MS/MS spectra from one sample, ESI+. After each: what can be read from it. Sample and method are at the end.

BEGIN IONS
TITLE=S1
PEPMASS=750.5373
95.0854 44 C7H11+
109.1011 34
120.9662 254
121.1013 31
145.9980 70 C2H6NNaO3P+
164.0086 649 C2H8NNaO4P+
184.0735 610
185.0772 255
186.0779 243
187.0815 44
265.2527 33
305.2841 103 C21H37O+
387.2900 34
412.2586 70 C20H40NNaO4P+
441.2384 172 C21H39NaO6P+
443.2535 38
587.5407 282 C39H71O3+
609.5219 265 C39H70NaO3+
627.5347 34
707.4997 999 C39H73NaO7P+ (C2H5N lost)
750.5405 263 C41H78NNaO7P+ (precursor)
END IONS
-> Tentative composition C41H78NNaO7P+. Likely class: Glycerophospholipids. This scan alone may not settle the call. It comes off at 58.1 min.

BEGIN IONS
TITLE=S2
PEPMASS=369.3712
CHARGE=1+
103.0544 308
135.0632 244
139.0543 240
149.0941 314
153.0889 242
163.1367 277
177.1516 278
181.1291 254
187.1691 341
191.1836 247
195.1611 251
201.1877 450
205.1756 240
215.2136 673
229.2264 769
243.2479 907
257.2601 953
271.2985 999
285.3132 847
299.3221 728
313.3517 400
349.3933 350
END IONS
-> Tentative composition C24H49O2+. Much of the strong signal is not assigned to this ion. It comes off at 58.2 min.

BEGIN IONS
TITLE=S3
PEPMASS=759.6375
184.0153 999 C7H7NO3P+
184.9011 43
618.7039 139
635.6417 37
741.7042 107
END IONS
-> Tentatively the lipid SM 38:1;O2 (C43H87N2O6P, [M+H]+). This scan alone may not settle the call. It comes off at 58.2 min.

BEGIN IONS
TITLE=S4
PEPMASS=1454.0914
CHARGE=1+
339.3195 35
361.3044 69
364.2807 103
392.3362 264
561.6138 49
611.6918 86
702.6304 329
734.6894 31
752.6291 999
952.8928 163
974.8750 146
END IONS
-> Tentative composition C80H156N2NaO14P2+. Another ion of the same compound would help confirm this. Much of the strong signal is not assigned to this ion. It comes off at 58.4 min.

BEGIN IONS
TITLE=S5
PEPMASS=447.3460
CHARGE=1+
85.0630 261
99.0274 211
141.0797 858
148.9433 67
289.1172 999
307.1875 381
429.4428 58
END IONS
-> Tentative composition C28H47O4+. This scan alone may not settle the call. Much of the strong signal is not assigned to this ion. It comes off at 58.4 min.

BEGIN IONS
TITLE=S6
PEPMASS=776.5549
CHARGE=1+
120.9663 810
145.9982 167
164.0086 999
184.0735 842 C5H15NO4P+
185.0771 241
186.0781 119
307.3000 147 C21H39O+
308.3031 183
385.2740 90 C25H37O3+
414.2747 214
415.2783 225
463.2230 182 C25H36O6P+
464.2257 311
465.2279 130
482.2357 88
612.5435 95
613.5475 117
634.5258 610
635.5289 679 C42H69NO3+•
732.5026 712
733.5066 867 C42H72NO7P+•
776.5487 113
END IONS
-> Tentative composition C45H79NO7P+. This scan alone may not settle the call. It comes off at 58.3 min.

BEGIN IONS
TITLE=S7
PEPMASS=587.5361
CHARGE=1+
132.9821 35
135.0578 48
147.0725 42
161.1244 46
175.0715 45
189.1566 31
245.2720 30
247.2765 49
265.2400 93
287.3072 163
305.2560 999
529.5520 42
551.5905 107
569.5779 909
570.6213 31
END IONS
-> Tentative composition C39H71O3+. This scan alone may not settle the call. Much of the strong signal is not assigned to this ion. It comes off at 58.2 min.

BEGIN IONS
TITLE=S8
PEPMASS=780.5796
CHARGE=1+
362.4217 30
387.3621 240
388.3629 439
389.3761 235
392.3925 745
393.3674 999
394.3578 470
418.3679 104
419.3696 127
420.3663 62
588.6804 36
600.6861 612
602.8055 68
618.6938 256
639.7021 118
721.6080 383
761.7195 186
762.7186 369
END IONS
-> The ion is C45H81NO7P+. What was isolated is the M+2 isotope of that ion. It comes off at 58.5 min.

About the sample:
Organism or sample type: Homo sapiens
Acquired on: LTQ Orbitrap Velos
Preparation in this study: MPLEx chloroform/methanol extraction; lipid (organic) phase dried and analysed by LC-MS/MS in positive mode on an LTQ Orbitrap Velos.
Method: lipidomics, positive mode
Time: 24 hours
Treatment: MERS-CoV expressing RFP infection
Material: Calu-3 2B4 cells
Data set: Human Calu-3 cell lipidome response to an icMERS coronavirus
